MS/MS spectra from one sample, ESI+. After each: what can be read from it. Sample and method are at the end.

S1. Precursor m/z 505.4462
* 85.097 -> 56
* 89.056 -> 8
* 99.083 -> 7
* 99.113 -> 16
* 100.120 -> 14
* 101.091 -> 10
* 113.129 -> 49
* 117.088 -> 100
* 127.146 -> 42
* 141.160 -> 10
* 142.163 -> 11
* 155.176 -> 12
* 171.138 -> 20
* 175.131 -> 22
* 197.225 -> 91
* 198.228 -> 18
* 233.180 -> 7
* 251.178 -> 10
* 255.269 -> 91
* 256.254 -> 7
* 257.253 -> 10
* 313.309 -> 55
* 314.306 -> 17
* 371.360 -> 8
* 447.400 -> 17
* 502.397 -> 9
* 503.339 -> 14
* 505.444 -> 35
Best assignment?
Ion formula probably C29H61O6+. It comes off at 6.2 min.
Ranked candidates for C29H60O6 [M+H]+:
CCCCCCCCCCCCCCOCC(C)OCC(C)OCC(C)OCC(C)OCC(C)O (in silico), p=0.14
none of these, p=0.86
Peak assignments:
127.146 C9H19+
171.138 C10H19O2+
175.131 C9H19O3+
197.225 C14H29+
255.269 C17H35O+
313.309 C20H41O2+
447.400 C26H55O5+
505.444 C29H61O6+ (precursor)

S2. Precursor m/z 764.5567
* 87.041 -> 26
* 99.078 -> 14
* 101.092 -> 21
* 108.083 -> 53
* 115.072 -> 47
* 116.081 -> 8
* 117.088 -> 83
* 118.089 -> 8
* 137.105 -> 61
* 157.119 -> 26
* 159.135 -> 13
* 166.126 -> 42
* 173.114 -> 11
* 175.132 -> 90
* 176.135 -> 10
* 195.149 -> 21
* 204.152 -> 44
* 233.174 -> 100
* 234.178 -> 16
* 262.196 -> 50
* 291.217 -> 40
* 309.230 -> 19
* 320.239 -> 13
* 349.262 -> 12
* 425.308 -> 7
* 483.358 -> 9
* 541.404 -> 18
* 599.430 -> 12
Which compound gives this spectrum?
Ion formula probably C42H79NNaO9+. Another ion of the same compound would help confirm this. Much of the strong signal is not assigned to this ion. It comes off at 6.2 min.

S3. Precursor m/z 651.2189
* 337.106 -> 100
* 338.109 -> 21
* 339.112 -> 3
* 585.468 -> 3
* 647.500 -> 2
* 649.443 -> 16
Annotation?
Composition C36H36NaO10+; not identified further. A better scan would help confirm this. It comes off at 6.3 min.

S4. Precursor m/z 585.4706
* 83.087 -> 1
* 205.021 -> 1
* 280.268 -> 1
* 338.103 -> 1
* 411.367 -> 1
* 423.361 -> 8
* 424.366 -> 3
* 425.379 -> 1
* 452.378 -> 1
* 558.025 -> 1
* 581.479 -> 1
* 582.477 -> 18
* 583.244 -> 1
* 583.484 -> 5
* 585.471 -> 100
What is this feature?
Composition C32H66NaO7+; not identified further. Another ion of the same compound would help confirm this. It comes off at 6.3 min.

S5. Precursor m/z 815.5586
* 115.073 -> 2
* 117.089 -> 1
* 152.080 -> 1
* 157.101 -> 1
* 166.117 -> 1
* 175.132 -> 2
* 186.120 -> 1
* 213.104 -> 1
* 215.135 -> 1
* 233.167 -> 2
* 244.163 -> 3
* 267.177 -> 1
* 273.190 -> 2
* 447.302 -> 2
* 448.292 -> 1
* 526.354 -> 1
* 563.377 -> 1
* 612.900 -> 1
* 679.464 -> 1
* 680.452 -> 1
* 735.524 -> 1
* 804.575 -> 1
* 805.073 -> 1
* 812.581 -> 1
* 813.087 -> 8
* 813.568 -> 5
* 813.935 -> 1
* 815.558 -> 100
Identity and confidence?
Ion formula probably C46H81NaO8P+. Another ion of the same compound would help confirm this. It comes off at 6.4 min.

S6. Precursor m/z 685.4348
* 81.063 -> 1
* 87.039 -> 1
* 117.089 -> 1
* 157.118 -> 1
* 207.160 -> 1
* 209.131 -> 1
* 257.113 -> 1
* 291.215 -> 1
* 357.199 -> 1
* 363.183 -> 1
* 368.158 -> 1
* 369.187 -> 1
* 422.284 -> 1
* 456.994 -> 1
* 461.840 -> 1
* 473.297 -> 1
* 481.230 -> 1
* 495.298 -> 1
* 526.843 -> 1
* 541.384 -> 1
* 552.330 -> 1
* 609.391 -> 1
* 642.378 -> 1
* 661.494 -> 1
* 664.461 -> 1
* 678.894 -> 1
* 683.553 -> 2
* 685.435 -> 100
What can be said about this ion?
Composition C42H63NaO4P+; not identified further. Another ion of the same compound would help confirm this. It comes off at 6.4 min.

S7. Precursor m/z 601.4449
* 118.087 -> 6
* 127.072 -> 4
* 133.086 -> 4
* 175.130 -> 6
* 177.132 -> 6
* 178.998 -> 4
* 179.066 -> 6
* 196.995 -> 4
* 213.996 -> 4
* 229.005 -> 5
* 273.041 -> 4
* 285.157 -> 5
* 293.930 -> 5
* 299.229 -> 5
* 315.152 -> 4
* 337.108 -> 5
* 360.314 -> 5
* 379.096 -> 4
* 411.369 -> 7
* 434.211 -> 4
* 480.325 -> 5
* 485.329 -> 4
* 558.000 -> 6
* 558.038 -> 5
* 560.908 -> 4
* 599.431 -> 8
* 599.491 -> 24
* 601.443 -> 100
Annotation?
Ion formula probably C32H66KO7+. Another ion of the same compound would help confirm this. It comes off at 6.4 min.

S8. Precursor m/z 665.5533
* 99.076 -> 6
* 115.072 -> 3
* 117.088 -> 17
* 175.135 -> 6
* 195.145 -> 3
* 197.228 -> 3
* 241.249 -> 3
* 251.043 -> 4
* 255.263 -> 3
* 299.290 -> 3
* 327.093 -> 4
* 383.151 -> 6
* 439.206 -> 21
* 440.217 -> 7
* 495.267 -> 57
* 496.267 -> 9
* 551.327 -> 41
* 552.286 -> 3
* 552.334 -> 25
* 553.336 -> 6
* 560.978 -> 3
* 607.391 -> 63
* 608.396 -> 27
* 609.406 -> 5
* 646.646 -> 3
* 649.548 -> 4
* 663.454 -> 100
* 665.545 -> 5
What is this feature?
Ion formula probably C37H77O9+. Much of the strong signal is not assigned to this ion. It comes off at 6.5 min.

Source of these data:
Organism or sample type: Homo sapiens
Instrument: maXis
Material: skin
Clinical group: healthy
Dataset: DrugMetabolism
